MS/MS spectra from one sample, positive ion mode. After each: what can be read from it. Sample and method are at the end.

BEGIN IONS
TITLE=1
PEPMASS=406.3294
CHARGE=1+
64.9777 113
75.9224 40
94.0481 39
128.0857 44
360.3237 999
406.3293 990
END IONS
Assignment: Tentative composition C23H45NNaO3+. Estimated probability 0.84. It comes off at 17.2 min.
Peaks: 406.3293: precursor; 360.3237: C22H43NNaO+
Ranked candidates for C23H45NO3 [M+Na]+: 11-(dodecanoylamino)undecanoic acid, CCCCCCCCCCCC(=O)NCCCCCCCCCCC(=O)O 0.06; Serinolamide A, CCCCCCCCCCCCCC=CCCC(=O)N(C)C(CO)COC 0.04; something else 0.90

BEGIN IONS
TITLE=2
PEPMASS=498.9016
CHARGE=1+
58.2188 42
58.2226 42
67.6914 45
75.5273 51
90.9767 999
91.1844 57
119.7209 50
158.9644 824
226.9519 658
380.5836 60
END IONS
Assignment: Reads as salt cluster ion (C7H3O10F6Na6+). Estimated probability 0.96. It comes off at 18.4 min.

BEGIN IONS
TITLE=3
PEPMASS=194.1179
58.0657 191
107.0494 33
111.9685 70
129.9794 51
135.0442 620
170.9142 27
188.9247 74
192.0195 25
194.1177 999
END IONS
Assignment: Tentative composition C11H16NO2+. This spectrum alone may not be enough to confirm it. Estimated probability 0.77. It comes off at 19.4 min.
Peaks: 194.1177: precursor; 135.0442: C8H7O2+; 107.0494: C7H7O+; 58.0657: C3H8N+
Ranked candidates for C11H16NO2 [M]+: (4-carboxyphenyl)methyl-trimethylazanium, C[N+](C)(C)Cc1ccc(C(=O)O)cc1 0.41; (3-carboxyphenyl)methyl-trimethylazanium, C[N+](C)(C)Cc1cccc(C(=O)O)c1 0.04; something else 0.55

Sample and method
Mass spectrometer: Q Exactive
Preparation in this study: Pooled natural product library plates 8, 10, 18, 20 and 28 analysed by LC-MS/MS on a Q Exactive with varying in-source fragmentation energies and ddMS2 collision energies.
Study design: Benchmarking dataset of NIH natural product library plates pooled and run on a Q Exactive. Runs vary in in-source fragmentation energy and MS2 collision energy. No biological groups are compared.
Method: ddMS2 collision energy 10 eV with in-source fragmentation
Run type: standard
Material: NIH natural products library pooled plates 8, 10, 18, 20, 28
Project: IIN - Benchmarking dataset - NIH Natural Products - Dilutions and in-source fragmentation experiments
Keywords: Benchmarking
Repository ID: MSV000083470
